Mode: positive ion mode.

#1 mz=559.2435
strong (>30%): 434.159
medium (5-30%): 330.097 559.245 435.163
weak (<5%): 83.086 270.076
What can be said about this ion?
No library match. Tentative formulas, best first: C27H40N2NaO7S+ 0.24. It comes off at 5.6 min.

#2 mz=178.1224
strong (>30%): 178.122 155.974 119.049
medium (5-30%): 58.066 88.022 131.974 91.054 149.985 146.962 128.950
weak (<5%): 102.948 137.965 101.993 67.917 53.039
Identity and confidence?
Ion formula C11H16NO+; adduct and structure open. It comes off at 5.6 min.

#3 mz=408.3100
strong (>30%): 355.263 [C24H35O2+ loss of 2 H2O + NH3] 337.252 [C24H33O+ loss of H9NO3] 373.274 [C24H37O3+ loss of H2O + NH3]
medium (5-30%): 356.266 319.242 [C24H31+ loss of H11NO4] 213.164 [C16H21+ loss of C8H21NO4] 408.311 [C24H42NO4+ precursor] 338.255
weak (<5%): 159.117 [C12H15+] 374.277 227.179 285.220 107.085 121.101 147.117 211.148 229.159 145.101 133.101
Which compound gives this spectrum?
Tentatively 7alpha-hydroxy-3-oxo-5beta-cholan-24-oate, CC(CCC(=O)O)C1CCC2C3C(O)CC4CC(=O)CCC4(C)C3CCC12C or a related isomer (C24H38O4, [M+NH4]+). Likely class: Steroids and steroid derivatives. Estimated probability 0.68. It comes off at 5.7 min.
Structure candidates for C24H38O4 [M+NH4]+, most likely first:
30% Apocholic acid, CC(CCC(=O)O)C1CCC2=C3CCC4CC(O)CCC4(C)C3CC(O)C21C
12% 7alpha-hydroxy-3-oxo-5beta-cholan-24-oate, CC(CCC(=O)O)C1CCC2C3C(O)CC4CC(=O)CCC4(C)C3CCC12C
58% none of these

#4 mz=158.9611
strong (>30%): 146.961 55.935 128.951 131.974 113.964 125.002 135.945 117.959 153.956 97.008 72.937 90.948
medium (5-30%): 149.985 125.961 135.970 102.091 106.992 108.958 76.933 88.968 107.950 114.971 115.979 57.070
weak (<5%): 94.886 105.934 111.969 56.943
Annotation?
Likely inorganic or metal-containing ion. Estimated probability 0.80. It comes off at 5.5 min.

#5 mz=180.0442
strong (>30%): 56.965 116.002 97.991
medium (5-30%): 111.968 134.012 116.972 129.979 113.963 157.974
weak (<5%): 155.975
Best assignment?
Probably not a sample metabolite as such: calcium adduct ion, CaC6H10N3O+. Estimated probability 0.52. It comes off at 5.4 min.

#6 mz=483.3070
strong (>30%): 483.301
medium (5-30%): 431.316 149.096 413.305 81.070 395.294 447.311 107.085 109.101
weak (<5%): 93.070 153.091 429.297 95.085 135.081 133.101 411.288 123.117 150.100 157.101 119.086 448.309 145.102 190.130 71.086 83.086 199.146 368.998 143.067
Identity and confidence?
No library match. Tentative formulas, best first: C28H44NaO5+ 0.09. Small ions: 157.101 C12H13+, 149.096 C10H13O+, 145.102 C11H13+, 135.081 C9H11O+, 133.101 C10H13+, 123.117 C9H15+, 119.086 C9H11+, 109.101 C8H13+, 107.085 C8H11+, 95.085 C7H11+, 93.070 C7H9+, 83.086 C6H11+, 81.070 C6H9+, 71.086 C5H11+. It comes off at 5.6 min.

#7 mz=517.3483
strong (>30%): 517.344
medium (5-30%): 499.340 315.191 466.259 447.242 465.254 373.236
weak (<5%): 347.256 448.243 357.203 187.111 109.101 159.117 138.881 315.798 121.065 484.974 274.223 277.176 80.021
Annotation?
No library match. No formula scored well. Small ions: 159.117 C12H15+, 121.065 C8H9O+, 109.101 C8H13+. It comes off at 5.5 min.

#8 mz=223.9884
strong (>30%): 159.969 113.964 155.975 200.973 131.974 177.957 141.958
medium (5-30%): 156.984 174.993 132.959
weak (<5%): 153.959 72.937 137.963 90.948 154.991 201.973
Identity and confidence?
Likely inorganic or metal-containing ion. Estimated probability 0.80. It comes off at 5.6 min.

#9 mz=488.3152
strong (>30%): 488.315 [C32H42NO3+ precursor]
medium (5-30%): 203.106 [C13H15O2+] 187.111 [C13H15O+] 104.107 [C5H14NO+] 109.101 [C8H13+]
weak (<5%): 81.070 [C6H9+] 121.101 [C9H13+] 104.052 95.085 [C7H11+] 93.070 [C7H9+] 69.070 [C5H9+] 133.101 [C10H13+] 470.335 173.133 [C13H17+] 83.085 [C6H11+] 135.117 [C10H15+] 149.132 [C11H17+] 471.324 107.086 [C8H11+] 119.085 [C9H11+] 175.149 [C13H19+] 123.117 [C9H15+] 175.111 [C12H15O+] 161.096 [C11H13O+] 435.322 56.050 [C3H6N+] 105.070 [C8H9+] 129.935
Identity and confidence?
Tentative composition C32H42NO3+. This scan alone may not settle the call. Estimated probability 0.69. It comes off at 5.6 min.

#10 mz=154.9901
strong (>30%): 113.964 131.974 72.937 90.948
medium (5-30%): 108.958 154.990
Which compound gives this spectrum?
Likely inorganic or metal-containing ion. Estimated probability 0.80. It comes off at 5.7 min.

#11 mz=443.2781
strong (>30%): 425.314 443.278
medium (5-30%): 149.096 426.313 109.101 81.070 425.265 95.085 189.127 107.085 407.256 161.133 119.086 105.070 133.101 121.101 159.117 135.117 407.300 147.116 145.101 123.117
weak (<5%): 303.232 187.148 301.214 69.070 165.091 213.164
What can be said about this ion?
Ion formula C27H39O5+; adduct and structure open. It comes off at 5.5 min.

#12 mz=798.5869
strong (>30%): 355.263 [C24H35O2+] 373.274 [C24H37O3+] 408.311 [C24H42NO4+] 337.252 [C24H33O+]
medium (5-30%): 356.267 319.242 [C24H31+] 374.277
weak (<5%): 409.315 338.256 213.164
Which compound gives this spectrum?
Tentatively 7alpha-hydroxy-3-oxo-5beta-cholan-24-oate, CC(CCC(=O)O)C1CCC2C3C(O)CC4CC(=O)CCC4(C)C3CCC12C or a related isomer (C24H38O4, [2M+NH4]+). Likely class: Steroids and steroid derivatives. Another ion of the same compound would help confirm this. Estimated probability 0.64. It comes off at 5.7 min.

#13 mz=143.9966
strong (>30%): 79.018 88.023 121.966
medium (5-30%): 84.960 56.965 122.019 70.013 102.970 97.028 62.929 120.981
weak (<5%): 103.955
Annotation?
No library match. No formula scored well. Small ions: 97.028 C5H5O2+, 79.018 C5H3O+. It comes off at 5.5 min.

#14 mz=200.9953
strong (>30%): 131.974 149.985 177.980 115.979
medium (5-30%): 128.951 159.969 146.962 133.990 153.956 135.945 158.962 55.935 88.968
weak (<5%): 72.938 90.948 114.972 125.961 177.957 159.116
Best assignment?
Likely inorganic or metal-containing ion. Estimated probability 0.80. It comes off at 5.5 min.

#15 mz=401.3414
strong (>30%): 401.343 [C27H45O2+ precursor] 383.333 107.086 [C8H11+] 159.117 [C12H15+] 81.070 [C6H9+] 275.236 [C19H31O+ loss of C8H14O] 147.117 [C11H15+] 95.086 [C7H11+] 161.132 [C12H17+] 133.101 [C10H13+] 109.101 [C8H13+] 145.101 [C11H13+]
medium (5-30%): 289.252 [C20H33O+ loss of C7H12O] 135.117 [C10H15+] 121.101 [C9H13+] 165.091 [C10H13O2+] 173.133 [C13H17+] 69.070 [C5H9+] 187.148 [C14H19+] 119.085 [C9H11+] 105.070 [C8H9+] 93.070 [C7H9+] 227.179 [C17H23+ loss of C10H22O2] 255.210 [C19H27+ loss of C8H18O2] 99.080 [C6H11O+] 201.164 [C15H21+] 213.163 [C16H21+ loss of C11H24O2] 149.133 [C11H17+]
What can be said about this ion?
Ion formula C27H45O2+; adduct and structure open. Likely class: Steroids and steroid derivatives. Estimated probability 1.00. It comes off at 5.4 min.

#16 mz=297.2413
strong (>30%): 224.125 81.070 [C6H9+] 95.085 [C7H11+] 279.232 [C18H31O2+ loss of H2O] 232.927 109.101 [C8H13+ loss of C10H20O3] 67.055 [C5H7+] 233.131 215.119 107.085 [C8H11+ loss of C10H22O3] 69.070 [C5H9+] 121.101 [C9H13+ loss of C9H20O3]
medium (5-30%): 99.080 [C6H11O+ loss of C12H22O2] 250.938 71.086 [C5H11+] 135.117 [C10H15+ loss of C8H18O3] 147.117 [C11H15+ loss of C7H18O3] 231.090 217.075 93.070 [C7H9+] 217.159 [C15H21O+ loss of C3H12O2] 79.054 [C6H7+] 123.117 [C9H15+ loss of C9H18O3] 145.101 [C11H13+ loss of C7H20O3] 243.210 [C18H27+ loss of 3 H2O] 83.085 [C6H11+] 56.965 206.113
What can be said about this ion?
Tentative composition C18H33O3+. Estimated probability 0.74. It comes off at 5.5 min.

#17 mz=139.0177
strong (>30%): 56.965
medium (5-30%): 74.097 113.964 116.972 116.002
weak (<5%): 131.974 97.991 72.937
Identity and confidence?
Likely inorganic or metal-containing ion. Estimated probability 0.80. It comes off at 5.5 min.

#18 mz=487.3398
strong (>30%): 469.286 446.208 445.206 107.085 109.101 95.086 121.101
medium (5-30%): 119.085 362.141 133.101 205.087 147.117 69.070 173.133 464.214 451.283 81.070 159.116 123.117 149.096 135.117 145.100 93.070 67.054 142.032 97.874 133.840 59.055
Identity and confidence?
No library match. No formula scored well. Small ions: 173.133 C13H17+, 159.116 C12H15+, 149.096 C10H13O+, 147.117 C11H15+, 135.117 C10H15+, 133.101 C10H13+, 123.117 C9H15+, 121.101 C9H13+, 119.085 C9H11+, 109.101 C8H13+, 107.085 C8H11+, 95.086 C7H11+, 93.070 C7H9+, 81.070 C6H9+, 69.070 C5H9+, 67.054 C5H7+. It comes off at 5.5 min.

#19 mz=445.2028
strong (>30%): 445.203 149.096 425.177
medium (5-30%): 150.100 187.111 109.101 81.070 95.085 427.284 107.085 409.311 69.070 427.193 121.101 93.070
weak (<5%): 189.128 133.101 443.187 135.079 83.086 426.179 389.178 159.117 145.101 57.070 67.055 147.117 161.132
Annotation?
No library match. Tentative formulas, best first: C16H33N2O12+ 0.63. The first would be C16H32N2O12 as [M+H]+. Under C16H33N2O12+: main product ions: 427.193 C16H31N2O11+, 389.178 C13H29N2O11+, 189.128 C13H17O+, 187.111 C13H15O+, 161.132 C12H17+, 159.117 C12H15+, 149.096 C10H13O+, 147.117 C11H15+, 145.101 C11H13+, 135.079 C9H11O+, 133.101 C10H13+, 121.101 C9H13+, 109.101 C8H13+, 107.085 C8H11+, 95.085 C7H11+, 93.070 C7H9+, 83.086 C6H11+, 81.070 C6H9+, 69.070 C5H9+, 67.055 C5H7+, 57.070 C4H9+. Neutral losses: H2O to 427.193. It comes off at 5.8 min.

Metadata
Organism: Rattus norvegicus
Mass spectrometer: maXis
Preparation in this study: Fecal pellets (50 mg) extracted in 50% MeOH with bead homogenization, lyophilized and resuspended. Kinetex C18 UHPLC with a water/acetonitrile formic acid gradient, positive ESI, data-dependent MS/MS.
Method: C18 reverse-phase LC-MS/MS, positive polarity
Material: feces
Title: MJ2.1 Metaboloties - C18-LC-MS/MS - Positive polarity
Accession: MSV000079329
